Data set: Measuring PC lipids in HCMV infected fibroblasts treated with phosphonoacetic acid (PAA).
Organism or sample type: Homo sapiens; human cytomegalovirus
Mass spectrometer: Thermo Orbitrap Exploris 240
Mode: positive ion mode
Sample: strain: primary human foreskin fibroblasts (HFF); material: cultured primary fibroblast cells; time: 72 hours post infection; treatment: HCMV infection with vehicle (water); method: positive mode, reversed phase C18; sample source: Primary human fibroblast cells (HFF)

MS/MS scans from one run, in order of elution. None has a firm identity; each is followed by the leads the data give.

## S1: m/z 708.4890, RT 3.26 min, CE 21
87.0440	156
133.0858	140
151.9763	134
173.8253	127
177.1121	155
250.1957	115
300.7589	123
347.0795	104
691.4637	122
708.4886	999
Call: Composition C36H70NO12+; not identified further. This scan alone may not settle the call.

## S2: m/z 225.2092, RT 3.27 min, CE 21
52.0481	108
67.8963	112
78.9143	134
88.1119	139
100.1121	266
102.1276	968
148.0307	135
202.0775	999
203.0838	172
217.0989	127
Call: No confident match or formula. The spectrum may be mixed.

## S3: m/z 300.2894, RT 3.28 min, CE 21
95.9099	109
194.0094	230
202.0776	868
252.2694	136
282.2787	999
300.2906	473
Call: Tentative composition C18H38NO2+.

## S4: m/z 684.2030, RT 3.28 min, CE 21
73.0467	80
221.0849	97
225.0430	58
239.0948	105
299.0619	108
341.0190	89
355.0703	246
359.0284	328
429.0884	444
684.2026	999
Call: Reads as siloxane background ion.

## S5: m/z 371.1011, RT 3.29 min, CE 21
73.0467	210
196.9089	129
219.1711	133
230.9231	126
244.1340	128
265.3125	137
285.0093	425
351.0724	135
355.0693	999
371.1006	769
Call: Reads as siloxane background ion. This scan alone may not settle the call.

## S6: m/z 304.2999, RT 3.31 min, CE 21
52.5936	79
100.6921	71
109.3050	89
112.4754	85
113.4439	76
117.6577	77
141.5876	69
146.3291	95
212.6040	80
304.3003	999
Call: Tentative composition C21H38N+. This scan alone may not settle the call.

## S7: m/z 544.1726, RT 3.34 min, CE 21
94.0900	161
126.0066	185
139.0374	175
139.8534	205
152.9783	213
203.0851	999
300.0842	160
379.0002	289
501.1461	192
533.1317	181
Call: Ranked ion formulas (unconfirmed): C24H31N3NaO8S+, score 0.28.

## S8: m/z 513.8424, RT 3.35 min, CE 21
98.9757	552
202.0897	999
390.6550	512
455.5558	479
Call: Reads as inorganic or metal-containing ion.

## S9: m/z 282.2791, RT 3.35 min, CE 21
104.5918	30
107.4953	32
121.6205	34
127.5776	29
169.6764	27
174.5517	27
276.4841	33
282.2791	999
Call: Composition C18H36NO+; not identified further. This scan alone may not settle the call.

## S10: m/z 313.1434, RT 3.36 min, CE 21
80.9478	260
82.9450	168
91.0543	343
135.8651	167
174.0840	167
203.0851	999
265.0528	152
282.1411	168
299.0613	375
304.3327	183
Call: Tentative composition C19H21O4+. Some main peaks are unassigned, so the spectrum may be mixed.

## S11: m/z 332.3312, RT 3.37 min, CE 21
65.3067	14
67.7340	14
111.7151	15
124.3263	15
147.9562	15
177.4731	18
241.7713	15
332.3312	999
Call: Tentative composition C23H42N+. This scan alone may not settle the call.

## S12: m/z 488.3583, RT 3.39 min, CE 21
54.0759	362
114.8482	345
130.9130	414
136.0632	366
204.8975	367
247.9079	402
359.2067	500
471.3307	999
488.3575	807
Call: Tentative composition C26H50NO7+. This scan alone may not settle the call.

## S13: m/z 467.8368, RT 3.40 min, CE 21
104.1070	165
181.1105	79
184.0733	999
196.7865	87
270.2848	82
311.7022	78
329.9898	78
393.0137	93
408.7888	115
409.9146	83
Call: Reads as inorganic or metal-containing ion. This scan alone may not settle the call.

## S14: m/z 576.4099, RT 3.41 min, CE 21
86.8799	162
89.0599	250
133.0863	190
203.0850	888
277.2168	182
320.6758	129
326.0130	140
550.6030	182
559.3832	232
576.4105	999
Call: Likely formula C30H54O9 ([M+NH4]+, ion C30H58NO9+). This scan alone may not settle the call.
Annotated peaks: 89.0599 C4H9O2+; 133.0863 C6H13O3+; 203.0850 C16H11+; 277.2168 C18H29O2+; 559.3832 C30H55O9+; 576.4105 precursor
Structure candidates for C30H54O9 [M+NH4]+, most likely first: Anapoe-X-114, CC(C)(C)CC(C)(C)c1ccc(OCCOCCOCCOCCOCCOCCOCCOCCO)cc1: 0.44; none of these: 0.56

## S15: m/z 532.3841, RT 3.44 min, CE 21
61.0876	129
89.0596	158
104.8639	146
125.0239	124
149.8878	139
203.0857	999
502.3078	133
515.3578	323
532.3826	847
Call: Tentative composition C28H54NO8+. This scan alone may not settle the call.
Annotated peaks: 125.0239 C6H5O3+; 203.0857 C16H11+; 515.3578 C28H51O8+; 532.3826 precursor
Structure candidates for C28H50O8 [M+NH4]+, most likely first: CC(C)(C)CC(C)(C)c1ccc(OCCOCCOCCOCCOCCOCCOCCO)cc1: 0.30; none of these: 0.70

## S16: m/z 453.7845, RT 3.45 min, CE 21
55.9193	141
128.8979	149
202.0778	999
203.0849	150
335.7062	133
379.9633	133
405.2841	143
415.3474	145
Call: Reads as inorganic or metal-containing ion. This scan alone may not settle the call.

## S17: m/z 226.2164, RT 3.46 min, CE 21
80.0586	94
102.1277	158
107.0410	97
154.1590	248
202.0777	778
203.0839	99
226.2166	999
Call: Tentative composition C14H28NO+. This scan alone may not settle the call. The spectrum may be mixed.

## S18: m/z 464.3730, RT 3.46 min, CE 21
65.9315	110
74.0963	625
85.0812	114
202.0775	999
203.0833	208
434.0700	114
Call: Tentative composition C28H50NO4+. This scan alone may not settle the call.

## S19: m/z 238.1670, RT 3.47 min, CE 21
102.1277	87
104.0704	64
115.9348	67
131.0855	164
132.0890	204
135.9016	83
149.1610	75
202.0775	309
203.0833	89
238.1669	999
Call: Composition C18H21+; not identified further. What was isolated is the M+1 isotope of that ion.

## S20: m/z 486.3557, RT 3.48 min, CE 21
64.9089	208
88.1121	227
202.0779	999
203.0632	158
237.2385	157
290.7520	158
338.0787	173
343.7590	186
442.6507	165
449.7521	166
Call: Tentative composition C28H49NNaO4+. Another ion of the same compound would help confirm this. Some main peaks are unassigned, so the spectrum may be mixed.

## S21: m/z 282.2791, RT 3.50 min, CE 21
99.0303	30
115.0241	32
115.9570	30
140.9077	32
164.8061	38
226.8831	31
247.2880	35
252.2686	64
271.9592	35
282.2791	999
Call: Tentative composition C18H36NO+.

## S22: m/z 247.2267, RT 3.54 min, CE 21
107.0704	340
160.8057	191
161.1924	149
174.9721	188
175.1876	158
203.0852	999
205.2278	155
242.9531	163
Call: Tentative composition C14H31O3+. This scan alone may not settle the call. Some main peaks are unassigned, so the spectrum may be mixed.

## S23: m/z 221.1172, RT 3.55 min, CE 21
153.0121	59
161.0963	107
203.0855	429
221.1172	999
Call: Composition C13H17O3+; not identified further. This scan alone may not settle the call.

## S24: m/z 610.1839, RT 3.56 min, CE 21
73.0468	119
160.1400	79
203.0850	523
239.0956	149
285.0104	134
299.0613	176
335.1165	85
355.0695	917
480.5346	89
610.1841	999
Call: Reads as siloxane background ion.

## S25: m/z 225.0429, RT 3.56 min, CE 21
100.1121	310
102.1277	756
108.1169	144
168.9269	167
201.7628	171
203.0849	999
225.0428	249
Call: Unknown. The spectrum may be mixed.

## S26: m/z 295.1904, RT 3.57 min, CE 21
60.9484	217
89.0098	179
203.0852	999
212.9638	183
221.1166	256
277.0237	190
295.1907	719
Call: Tentative composition C17H27O4+. Another ion of the same compound would help confirm this. Some main peaks are unassigned, so the spectrum may be mixed.

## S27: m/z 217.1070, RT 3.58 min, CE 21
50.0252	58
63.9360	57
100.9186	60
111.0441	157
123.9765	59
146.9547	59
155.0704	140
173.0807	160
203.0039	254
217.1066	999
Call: Tentative composition C10H17O5+. The call may need more than this one scan.

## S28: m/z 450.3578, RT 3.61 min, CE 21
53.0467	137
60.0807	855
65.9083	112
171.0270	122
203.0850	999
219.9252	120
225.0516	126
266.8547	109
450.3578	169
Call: Tentative composition C27H48NO4+. This scan alone may not settle the call.

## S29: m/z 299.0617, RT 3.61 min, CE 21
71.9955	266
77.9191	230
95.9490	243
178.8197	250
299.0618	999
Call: Reads as inorganic or metal-containing ion.

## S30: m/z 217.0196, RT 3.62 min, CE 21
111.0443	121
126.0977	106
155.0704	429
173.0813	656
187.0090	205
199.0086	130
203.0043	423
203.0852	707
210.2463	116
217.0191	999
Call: Not annotated. The spectrum may be mixed.
